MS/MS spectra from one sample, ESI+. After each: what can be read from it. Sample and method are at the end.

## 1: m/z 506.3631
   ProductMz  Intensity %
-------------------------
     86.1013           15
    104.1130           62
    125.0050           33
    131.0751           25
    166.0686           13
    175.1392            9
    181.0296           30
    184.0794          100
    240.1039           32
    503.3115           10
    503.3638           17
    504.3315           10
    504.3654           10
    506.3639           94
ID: Ion formula C26H53NO6P+; adduct and structure open. This scan alone may not settle the call. Some main peaks are unassigned, so the spectrum may be mixed. Retention 7.0 min.

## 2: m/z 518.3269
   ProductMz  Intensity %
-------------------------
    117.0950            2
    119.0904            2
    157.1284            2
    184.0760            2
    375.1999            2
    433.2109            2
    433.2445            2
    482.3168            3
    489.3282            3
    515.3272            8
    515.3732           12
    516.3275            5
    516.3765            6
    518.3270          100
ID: Tentative composition C26H49NO7P+. This scan alone may not settle the call. Retention 7.1 min.

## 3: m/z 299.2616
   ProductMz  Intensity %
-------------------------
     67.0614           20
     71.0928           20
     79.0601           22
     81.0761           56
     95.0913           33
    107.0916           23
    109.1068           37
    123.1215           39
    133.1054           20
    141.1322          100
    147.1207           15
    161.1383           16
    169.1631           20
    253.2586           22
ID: Tentative composition C18H35O3+. Another ion of the same compound would help confirm this. Some main peaks are unassigned, so the spectrum may be mixed. Retention 7.3 min.

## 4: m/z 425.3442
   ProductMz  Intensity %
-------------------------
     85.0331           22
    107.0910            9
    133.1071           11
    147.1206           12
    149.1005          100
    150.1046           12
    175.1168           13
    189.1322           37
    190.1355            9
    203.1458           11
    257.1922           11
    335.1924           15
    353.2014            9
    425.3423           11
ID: Tentative composition C29H45O2+. Some main peaks are unassigned, so the spectrum may be mixed. Retention 6.7 min.

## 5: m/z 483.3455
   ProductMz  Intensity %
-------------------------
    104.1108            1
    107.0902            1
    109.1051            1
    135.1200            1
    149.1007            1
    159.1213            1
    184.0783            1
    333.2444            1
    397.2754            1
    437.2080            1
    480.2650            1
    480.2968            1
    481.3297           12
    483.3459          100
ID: Tentative composition C31H47O4+. This spectrum alone may not be enough to confirm it. Retention 6.6 min.

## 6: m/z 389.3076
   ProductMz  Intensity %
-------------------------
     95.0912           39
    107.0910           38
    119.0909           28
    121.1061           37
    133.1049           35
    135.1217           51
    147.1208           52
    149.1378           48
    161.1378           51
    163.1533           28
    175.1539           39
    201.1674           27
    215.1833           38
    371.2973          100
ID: Ion formula C25H41O3+; adduct and structure open. This scan alone may not settle the call. Some main peaks are unassigned, so the spectrum may be mixed. Retention 7.0 min.

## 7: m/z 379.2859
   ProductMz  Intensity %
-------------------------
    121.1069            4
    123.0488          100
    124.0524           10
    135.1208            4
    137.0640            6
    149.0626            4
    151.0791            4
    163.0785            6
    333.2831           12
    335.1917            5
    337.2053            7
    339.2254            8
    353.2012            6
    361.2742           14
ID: Likely formula C23H38O4 ([M+H]+, ion C23H39O4+). Some main peaks are unassigned, so the spectrum may be mixed. Retention 7.1 min.

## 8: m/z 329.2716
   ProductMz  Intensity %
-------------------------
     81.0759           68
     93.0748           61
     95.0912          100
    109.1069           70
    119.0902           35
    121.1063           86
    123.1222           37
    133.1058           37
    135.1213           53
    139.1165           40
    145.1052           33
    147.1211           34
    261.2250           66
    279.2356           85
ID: Likely formula C19H36O4 ([M+H]+, ion C19H37O4+). Some main peaks are unassigned, so the spectrum may be mixed. Retention 6.5 min.

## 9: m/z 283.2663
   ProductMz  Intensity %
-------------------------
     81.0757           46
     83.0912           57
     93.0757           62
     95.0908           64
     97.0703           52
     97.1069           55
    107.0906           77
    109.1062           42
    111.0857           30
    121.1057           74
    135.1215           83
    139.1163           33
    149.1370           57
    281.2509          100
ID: Tentative composition C18H35O2+. Some main peaks are unassigned, so the spectrum may be mixed. Retention 7.2 min.

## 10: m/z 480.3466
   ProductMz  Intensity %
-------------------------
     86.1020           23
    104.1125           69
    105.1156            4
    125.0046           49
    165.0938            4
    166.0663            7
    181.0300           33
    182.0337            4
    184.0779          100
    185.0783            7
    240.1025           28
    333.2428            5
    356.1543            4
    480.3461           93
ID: Likely formula C24H50NO6P ([M+H]+, ion C24H51NO6P+). Retention 6.8 min.

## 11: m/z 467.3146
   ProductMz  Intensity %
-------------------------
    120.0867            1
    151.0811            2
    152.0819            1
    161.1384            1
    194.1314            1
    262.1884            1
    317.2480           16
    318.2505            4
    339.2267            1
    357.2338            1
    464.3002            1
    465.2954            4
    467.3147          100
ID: Tentative composition C28H44NaO4+. This scan alone may not settle the call. Retention 7.2 min.

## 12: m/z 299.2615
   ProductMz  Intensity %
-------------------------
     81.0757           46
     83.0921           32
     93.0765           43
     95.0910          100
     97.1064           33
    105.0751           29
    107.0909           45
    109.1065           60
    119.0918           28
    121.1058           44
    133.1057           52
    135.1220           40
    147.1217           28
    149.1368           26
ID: Tentative composition C18H35O3+. This scan alone may not settle the call. Some main peaks are unassigned, so the spectrum may be mixed. Retention 6.8 min.

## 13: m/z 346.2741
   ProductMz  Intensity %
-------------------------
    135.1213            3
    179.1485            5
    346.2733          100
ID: Tentative composition C22H36NO2+. This scan alone may not settle the call. Retention 7.2 min.

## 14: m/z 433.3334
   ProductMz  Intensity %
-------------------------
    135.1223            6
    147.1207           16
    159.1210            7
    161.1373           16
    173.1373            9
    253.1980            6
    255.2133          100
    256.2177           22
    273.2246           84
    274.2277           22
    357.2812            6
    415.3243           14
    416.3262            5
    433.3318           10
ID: Tentative composition C27H45O4+. This scan alone may not settle the call. Retention 7.1 min.
Ranked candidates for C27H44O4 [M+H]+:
- CC1COC(C2(O)OC3CC4C5CCC6CC(O)CCC6(C)C5CCC4(C)C3C2C)C1 (17%)
- CC1COC2(OC3CC4C5CCC6CC(O)CCC6(C)C5CCC4(C)C3C2C)C(O)C1 (4%)
- Barbourgenin, CC1C2C(CC3C4CCC5CC(O)CCC5(C)C4CCC32C)OC12CCC(CO)CO2 (4%)
- something else (75%)
Fragment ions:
- 255.2133 = C19H27+
- 273.2246 = C19H29O+
- 357.2812 = C24H37O2+ (loss of C3H8O2)
- 415.3243 = C27H43O3+ (loss of H2O)
- 433.3318 = precursor

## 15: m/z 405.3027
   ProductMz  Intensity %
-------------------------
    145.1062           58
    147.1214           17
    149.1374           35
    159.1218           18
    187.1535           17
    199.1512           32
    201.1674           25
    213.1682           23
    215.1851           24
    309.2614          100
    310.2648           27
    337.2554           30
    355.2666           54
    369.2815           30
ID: Ion formula C25H41O4+; adduct and structure open. This scan alone may not settle the call. Some main peaks are unassigned, so the spectrum may be mixed. Retention 6.7 min.

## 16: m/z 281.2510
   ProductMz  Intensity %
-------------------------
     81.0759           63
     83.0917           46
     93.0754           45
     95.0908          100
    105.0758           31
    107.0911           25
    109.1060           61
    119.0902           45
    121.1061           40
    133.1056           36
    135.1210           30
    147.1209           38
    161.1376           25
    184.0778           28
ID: Ion formula C18H33O2+; adduct and structure open. Some main peaks are unassigned, so the spectrum may be mixed. Retention 6.8 min.

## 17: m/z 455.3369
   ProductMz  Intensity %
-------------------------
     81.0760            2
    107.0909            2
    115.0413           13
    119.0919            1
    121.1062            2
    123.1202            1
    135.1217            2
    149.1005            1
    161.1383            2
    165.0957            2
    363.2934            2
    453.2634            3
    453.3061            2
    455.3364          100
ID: Tentative composition C24H48NaO6+. This scan alone may not settle the call. Retention 7.3 min.

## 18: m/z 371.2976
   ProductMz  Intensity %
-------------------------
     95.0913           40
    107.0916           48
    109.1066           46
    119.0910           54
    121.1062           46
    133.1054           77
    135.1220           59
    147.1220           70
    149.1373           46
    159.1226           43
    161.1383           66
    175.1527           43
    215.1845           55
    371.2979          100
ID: Tentative composition C25H39O2+. This scan alone may not settle the call. Some main peaks are unassigned, so the spectrum may be mixed. Retention 7.0 min.

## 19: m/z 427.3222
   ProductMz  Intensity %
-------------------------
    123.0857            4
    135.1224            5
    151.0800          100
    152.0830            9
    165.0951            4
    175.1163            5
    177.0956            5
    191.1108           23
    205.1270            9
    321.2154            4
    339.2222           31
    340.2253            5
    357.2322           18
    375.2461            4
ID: Likely formula C28H42O3 ([M+H]+, ion C28H43O3+). Some main peaks are unassigned, so the spectrum may be mixed. Retention 7.2 min.

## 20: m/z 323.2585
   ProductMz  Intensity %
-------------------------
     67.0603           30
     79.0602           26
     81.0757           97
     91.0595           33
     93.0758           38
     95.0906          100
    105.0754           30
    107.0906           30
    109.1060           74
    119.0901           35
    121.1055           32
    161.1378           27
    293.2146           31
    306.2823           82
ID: Tentative composition C20H35O3+. Some main peaks are unassigned, so the spectrum may be mixed. Retention 7.2 min.

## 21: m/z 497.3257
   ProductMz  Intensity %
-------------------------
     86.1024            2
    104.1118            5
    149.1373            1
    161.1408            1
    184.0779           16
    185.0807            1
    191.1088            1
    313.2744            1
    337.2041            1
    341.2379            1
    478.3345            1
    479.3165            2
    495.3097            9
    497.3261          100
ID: Tentative composition C29H46NaO5+. This scan alone may not settle the call. Retention 6.9 min.

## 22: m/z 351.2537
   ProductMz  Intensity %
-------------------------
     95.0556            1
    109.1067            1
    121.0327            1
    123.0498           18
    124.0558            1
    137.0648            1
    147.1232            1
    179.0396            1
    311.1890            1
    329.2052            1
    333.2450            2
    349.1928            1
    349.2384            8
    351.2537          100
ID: Ion formula C19H36NaO4+; adduct and structure open. Another ion of the same compound would help confirm this. Retention 6.6 min.

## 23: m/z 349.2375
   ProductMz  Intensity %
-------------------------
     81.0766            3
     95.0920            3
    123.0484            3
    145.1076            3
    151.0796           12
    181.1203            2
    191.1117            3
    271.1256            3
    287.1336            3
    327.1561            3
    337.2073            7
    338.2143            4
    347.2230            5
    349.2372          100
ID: Tentative composition C21H33O4+. This scan alone may not settle the call. Retention 6.9 min.

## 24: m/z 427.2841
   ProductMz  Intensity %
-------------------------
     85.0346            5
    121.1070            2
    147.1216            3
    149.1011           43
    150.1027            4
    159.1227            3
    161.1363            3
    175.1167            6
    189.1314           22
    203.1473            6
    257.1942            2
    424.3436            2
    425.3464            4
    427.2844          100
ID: Ion formula C25H40NaO4+; adduct and structure open. Another ion of the same compound would help confirm this. Retention 6.7 min.

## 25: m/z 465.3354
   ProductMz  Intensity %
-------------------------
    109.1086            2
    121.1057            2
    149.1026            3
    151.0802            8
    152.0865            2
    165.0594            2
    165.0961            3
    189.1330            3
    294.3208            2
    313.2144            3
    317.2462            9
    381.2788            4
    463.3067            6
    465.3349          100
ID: Ion formula C29H46NaO3+; adduct and structure open. Another ion of the same compound would help confirm this. Retention 7.3 min.

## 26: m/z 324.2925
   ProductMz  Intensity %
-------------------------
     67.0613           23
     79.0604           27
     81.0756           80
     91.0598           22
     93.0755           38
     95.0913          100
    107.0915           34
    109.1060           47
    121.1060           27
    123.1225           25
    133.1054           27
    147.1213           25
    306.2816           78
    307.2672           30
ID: Tentative composition C20H38NO2+. This scan alone may not settle the call. Some main peaks are unassigned, so the spectrum may be mixed. Retention 7.2 min.

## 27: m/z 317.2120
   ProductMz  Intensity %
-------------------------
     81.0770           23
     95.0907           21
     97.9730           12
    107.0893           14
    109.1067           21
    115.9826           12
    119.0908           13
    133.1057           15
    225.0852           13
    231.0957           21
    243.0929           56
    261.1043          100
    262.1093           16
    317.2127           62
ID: Tentative composition C20H29O3+. This scan alone may not settle the call. Some main peaks are unassigned, so the spectrum may be mixed. Retention 6.8 min.

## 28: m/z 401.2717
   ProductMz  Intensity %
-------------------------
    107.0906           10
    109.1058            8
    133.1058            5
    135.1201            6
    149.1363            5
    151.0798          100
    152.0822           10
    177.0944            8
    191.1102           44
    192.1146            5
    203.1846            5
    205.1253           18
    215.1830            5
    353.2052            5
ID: Tentative composition C23H38NaO4+. Another ion of the same compound would help confirm this. Some main peaks are unassigned, so the spectrum may be mixed. Retention 7.1 min.

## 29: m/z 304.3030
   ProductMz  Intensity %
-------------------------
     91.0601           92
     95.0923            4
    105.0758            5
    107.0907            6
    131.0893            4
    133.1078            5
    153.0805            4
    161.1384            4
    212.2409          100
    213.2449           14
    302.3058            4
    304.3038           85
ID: Ion formula C21H38N+; adduct and structure open. This scan alone may not settle the call. Some main peaks are unassigned, so the spectrum may be mixed. Retention 6.4 min.

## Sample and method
Source: Mus musculus
Acquired on: impact
Preparation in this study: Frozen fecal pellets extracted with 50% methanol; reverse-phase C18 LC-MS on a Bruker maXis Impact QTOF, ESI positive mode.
Method: LC-MS C18 positive ESI, maXis Impact
Health: Chagas disease (infected)
Material: feces
Time: day 90 post-infection
Treatment: Trypanosoma cruzi infection (CL+Luc)
Infection phase: post
Extract: 50% methanol
Latitude and longitude as deposited: 32.84 N, 117.26 W
